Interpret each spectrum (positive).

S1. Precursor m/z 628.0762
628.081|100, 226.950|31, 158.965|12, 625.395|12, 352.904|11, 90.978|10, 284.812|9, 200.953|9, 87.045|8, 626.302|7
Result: Likely inorganic or metal-containing ion. (p = 0.65). It comes off at 578 s.

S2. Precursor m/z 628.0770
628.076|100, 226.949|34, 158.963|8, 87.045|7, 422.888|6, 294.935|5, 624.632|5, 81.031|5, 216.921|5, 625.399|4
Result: Likely inorganic or metal-containing ion. (p = 0.65). It comes off at 579 s.

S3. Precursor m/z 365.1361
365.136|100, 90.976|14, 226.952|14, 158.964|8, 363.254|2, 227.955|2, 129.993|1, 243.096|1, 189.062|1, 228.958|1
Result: Tentative composition C20H22NaO5+. This scan alone may not settle the call. It comes off at 579 s.

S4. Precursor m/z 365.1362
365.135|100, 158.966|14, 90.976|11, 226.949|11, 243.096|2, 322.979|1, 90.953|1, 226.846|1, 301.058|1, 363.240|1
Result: Tentative composition C20H22NaO5+. This scan alone may not settle the call. It comes off at 580 s.

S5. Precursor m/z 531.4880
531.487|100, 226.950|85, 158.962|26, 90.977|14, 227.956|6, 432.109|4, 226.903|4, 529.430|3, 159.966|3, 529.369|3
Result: Tentative composition C32H64N2NaO2+. This ion alone may not settle the call. Some main peaks are unassigned, so the spectrum may be mixed. It comes off at 580 s.

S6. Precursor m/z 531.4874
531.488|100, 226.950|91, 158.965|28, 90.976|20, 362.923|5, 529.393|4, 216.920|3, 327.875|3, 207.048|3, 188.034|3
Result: Tentative composition C32H64N2NaO2+. This ion alone may not settle the call. Some main peaks are unassigned, so the spectrum may be mixed. It comes off at 581 s.

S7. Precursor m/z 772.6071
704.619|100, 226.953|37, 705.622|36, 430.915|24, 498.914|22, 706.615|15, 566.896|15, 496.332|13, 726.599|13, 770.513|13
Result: Precursor loses CH2O2 to 726.599. It comes off at 582 s.

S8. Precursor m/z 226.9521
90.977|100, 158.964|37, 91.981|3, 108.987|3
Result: Likely salt cluster ion: C3HO4F3Na3+. (p = 0.97). It comes off at 587 s.

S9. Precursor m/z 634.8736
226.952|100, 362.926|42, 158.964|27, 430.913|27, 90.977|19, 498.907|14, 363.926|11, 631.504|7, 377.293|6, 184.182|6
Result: Likely inorganic or metal-containing ion. (p = 0.80). It comes off at 595 s.

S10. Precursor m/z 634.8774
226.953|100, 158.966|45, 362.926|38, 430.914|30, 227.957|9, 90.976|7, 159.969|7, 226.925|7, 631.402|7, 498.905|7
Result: Likely inorganic or metal-containing ion. (p = 0.80). It comes off at 597 s.

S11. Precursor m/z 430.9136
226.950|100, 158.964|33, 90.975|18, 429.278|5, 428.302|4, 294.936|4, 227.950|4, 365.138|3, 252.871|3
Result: Likely inorganic or metal-containing ion. (p = 0.80). It comes off at 599 s.

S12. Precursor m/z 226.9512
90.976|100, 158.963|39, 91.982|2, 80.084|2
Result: Likely inorganic or metal-containing ion. (p = 0.80). It comes off at 600 s.

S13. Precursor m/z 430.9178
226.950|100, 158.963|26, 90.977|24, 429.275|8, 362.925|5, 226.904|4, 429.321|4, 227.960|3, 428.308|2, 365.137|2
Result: Likely inorganic or metal-containing ion. (p = 0.80). It comes off at 600 s.

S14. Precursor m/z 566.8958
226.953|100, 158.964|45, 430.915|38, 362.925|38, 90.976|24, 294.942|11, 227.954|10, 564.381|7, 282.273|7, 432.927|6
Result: Likely inorganic or metal-containing ion. (p = 0.80). It comes off at 601 s.

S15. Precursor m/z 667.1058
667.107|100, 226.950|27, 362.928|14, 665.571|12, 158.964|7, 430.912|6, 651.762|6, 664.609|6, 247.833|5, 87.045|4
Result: Likely inorganic or metal-containing ion. (p = 0.65). It comes off at 602 s.

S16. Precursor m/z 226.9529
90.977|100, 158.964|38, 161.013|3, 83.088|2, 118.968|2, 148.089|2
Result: Likely salt cluster ion: C3HO4F3Na3+. (p = 0.97). It comes off at 602 s.

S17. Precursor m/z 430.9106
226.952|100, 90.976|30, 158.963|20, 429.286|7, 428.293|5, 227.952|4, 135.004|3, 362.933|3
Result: Likely inorganic or metal-containing ion. (p = 0.80). It comes off at 603 s.

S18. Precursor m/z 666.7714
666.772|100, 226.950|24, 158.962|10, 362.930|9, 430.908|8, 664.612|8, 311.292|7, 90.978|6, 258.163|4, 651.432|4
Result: Likely inorganic or metal-containing ion. (p = 0.65). It comes off at 604 s.

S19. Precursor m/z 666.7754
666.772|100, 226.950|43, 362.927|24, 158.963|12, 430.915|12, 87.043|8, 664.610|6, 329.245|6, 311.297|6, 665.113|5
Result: Likely inorganic or metal-containing ion. (p = 0.80). It comes off at 605 s.

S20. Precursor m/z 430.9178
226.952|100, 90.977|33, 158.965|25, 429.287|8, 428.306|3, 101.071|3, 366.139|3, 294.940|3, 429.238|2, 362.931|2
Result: Likely inorganic or metal-containing ion. (p = 0.80). It comes off at 605 s.

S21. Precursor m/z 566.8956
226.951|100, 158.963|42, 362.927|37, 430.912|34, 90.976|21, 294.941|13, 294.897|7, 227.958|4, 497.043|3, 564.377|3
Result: Likely inorganic or metal-containing ion. (p = 0.80). It comes off at 606 s.

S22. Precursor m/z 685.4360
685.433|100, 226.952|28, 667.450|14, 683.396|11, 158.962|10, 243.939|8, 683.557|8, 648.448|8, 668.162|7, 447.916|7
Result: Tentative composition C42H63NaO4P+. This ion alone may not settle the call. It comes off at 607 s.

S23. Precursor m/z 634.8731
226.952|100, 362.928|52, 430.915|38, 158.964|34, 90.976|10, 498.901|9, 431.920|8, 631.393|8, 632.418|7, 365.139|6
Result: Likely inorganic or metal-containing ion. (p = 0.80). It comes off at 613 s.

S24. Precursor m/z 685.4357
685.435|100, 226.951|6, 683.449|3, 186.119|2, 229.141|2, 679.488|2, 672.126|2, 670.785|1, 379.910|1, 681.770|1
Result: Composition C42H63NaO4P+; not identified further. This ion alone may not settle the call. It comes off at 614 s.

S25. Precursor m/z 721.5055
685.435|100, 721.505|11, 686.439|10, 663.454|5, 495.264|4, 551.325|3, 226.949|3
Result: Tentative composition C44H70N2O4P+. This ion alone may not settle the call. Some main peaks are unassigned, so the spectrum may be mixed. It comes off at 617 s.

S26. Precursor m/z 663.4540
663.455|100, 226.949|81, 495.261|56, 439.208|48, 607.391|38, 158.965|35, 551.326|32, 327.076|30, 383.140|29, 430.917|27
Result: Composition C42H64O4P+; not identified further. It comes off at 617 s.

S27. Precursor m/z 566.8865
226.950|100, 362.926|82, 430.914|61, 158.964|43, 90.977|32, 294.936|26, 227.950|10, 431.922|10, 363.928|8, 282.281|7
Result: Likely inorganic or metal-containing ion. (p = 0.80). It comes off at 619 s.

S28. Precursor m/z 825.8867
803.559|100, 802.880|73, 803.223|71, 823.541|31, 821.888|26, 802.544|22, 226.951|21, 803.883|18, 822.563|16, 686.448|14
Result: No annotation. It comes off at 619 s.

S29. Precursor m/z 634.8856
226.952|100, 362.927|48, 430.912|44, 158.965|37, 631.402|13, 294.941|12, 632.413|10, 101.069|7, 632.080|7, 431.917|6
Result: Likely inorganic or metal-containing ion. (p = 0.80). It comes off at 620 s.

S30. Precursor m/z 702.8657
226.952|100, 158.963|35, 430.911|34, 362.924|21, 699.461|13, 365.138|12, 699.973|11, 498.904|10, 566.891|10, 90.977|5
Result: Likely salt cluster ion: C10H6O16F6Na9+. (p = 0.91). It comes off at 620 s.

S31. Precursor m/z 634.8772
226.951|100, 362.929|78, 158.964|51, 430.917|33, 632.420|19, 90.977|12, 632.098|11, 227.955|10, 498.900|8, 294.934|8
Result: Likely inorganic or metal-containing ion. (p = 0.80). It comes off at 621 s.

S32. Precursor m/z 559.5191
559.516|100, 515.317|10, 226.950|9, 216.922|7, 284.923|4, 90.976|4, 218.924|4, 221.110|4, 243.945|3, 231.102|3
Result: Composition C34H68N2NaO2+; not identified further. This ion alone may not settle the call. It comes off at 623 s.

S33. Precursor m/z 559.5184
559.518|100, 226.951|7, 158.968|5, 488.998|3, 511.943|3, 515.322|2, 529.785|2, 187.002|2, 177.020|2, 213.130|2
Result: Composition C34H68N2NaO2+; not identified further. This ion alone may not settle the call. It comes off at 624 s.

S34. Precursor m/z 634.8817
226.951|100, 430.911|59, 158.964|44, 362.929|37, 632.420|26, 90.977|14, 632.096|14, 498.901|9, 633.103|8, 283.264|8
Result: Likely inorganic or metal-containing ion. (p = 0.80). It comes off at 625 s.

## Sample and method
Acquired on: maXis
Run type: blank
Title: Danone fermentation study
